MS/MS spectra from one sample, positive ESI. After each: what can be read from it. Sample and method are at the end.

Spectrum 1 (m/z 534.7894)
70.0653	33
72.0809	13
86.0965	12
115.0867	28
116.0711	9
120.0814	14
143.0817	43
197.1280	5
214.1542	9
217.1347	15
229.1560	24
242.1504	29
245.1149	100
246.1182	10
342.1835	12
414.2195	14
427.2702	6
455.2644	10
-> By mass alone: 116.0711 C5H10NO2+, 115.0867 C5H11N2O+, 86.0965 C5H12N+, 72.0809 C4H10N+, 70.0653 C4H8N+. Formula: undetermined. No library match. RT = 7.2 min

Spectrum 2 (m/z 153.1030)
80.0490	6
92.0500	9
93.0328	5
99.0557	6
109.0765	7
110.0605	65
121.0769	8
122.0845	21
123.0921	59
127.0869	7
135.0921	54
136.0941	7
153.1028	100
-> C8H13N2O+; most likely C8H12N2O as [M+H]+. No structure assigned. A better scan would help confirm this. Estimated probability 0.83. RT = 1.2 min.
Assigned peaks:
- 153.1028: precursor
- 135.0921: C8H11N2+ (H2O lost)
- 127.0869: C6H11N2O+ (C2H2 lost)
- 123.0921: C7H11N2+ (CH2O lost)
- 121.0769: C7H9N2+ (CH4O lost)
- 110.0605: C6H8NO+ (C2H5N lost)
- 109.0765: C6H9N2+ (C2H4O lost)
- 99.0557: C4H7N2O+ (C4H6 lost)
- 93.0328: C6H5O+ (C2H8N2 lost)
- 92.0500: C6H6N+ (C2H7NO lost)
- 80.0490: C5H6N+ (C3H7NO lost)

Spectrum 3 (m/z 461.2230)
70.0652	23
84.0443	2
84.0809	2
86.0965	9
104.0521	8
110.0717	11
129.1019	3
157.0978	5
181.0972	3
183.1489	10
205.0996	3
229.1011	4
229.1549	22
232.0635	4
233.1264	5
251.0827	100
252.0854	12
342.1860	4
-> By mass alone: 86.0965 C5H12N+, 70.0652 C4H8N+. Formula: undetermined. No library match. RT = 3.0 min

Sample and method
Sample origin: Burkholderia
Acquired on: impact
Medium: LB
Extract: solid-phase extraction
Time: 48 h
Strain: Burkholderia cenocepacia J2315
Data set: Burkholderia trimethoprim LB
Repository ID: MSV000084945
